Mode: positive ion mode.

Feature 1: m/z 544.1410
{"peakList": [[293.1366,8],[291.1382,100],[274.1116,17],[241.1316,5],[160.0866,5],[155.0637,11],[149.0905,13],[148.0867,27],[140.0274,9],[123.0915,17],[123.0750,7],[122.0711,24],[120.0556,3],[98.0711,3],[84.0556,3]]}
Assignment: By mass alone: 148.0867 C8H10N3+, 123.0915 C7H11N2+, 122.0711 C6H8N3+. RT = 1.8 min

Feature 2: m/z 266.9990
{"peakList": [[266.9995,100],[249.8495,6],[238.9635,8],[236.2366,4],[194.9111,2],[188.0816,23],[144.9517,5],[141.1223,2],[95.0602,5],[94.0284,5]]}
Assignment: No confident match or formula. RT = 1.8 min

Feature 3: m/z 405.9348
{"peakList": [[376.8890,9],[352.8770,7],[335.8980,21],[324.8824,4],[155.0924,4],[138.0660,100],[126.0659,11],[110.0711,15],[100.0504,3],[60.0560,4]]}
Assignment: By mass alone: 138.0660 C6H8N3O+, 126.0659 C5H8N3O+, 110.0711 C5H8N3+. RT = 1.8 min

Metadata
Source given for the study: environmental samples
Acquired on: Q Exactive
Preparation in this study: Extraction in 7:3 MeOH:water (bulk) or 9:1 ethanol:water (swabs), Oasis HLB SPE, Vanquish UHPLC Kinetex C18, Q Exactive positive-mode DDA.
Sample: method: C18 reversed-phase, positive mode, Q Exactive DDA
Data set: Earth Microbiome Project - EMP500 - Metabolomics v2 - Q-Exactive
